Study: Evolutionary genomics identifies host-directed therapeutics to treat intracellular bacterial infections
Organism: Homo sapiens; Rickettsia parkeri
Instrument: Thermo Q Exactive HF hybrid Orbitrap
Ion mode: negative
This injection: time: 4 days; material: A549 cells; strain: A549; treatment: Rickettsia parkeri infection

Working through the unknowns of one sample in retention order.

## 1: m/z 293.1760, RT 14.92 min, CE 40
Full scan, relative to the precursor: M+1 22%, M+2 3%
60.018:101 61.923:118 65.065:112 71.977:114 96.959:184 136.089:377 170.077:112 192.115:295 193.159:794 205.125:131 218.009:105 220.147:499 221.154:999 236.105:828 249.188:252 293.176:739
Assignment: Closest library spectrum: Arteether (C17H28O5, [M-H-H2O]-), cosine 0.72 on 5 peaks; too weak to name it. Formula candidates: C17H25O4- (score 0.87, explains 59%). Assuming C17H25O4-: assigned ions: 221.154 C14H21O2-, 193.159 C13H21O-.

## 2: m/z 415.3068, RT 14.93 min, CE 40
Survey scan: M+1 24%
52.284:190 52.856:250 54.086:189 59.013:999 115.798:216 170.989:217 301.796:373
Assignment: Best ion formula, uncertain: C23H43O6-. Much of the strong signal is not assigned to this ion.

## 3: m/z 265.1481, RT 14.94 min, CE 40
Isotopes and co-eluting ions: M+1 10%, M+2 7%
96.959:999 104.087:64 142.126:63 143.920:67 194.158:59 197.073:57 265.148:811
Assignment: Best ion formula, uncertain: C12H25O4S-. Estimated probability 0.62.
Peak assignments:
m/z 96.959 HO4S-
m/z 265.148 C12H25O4S- (precursor)
Possible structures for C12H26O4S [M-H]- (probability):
Dodecyl sulfate, CCCCCCCCCCCCOS(=O)(=O)O: 0.30
something else: 0.70

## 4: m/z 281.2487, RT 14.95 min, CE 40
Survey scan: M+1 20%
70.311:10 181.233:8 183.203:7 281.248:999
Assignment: Best ion formula, uncertain: C18H33O2-. A better scan would help confirm this.

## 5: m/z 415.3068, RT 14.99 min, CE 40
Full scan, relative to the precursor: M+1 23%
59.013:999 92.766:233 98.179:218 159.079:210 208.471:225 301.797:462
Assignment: Best ion formula, uncertain: C23H43O6-. Much of the strong signal is not assigned to this ion.
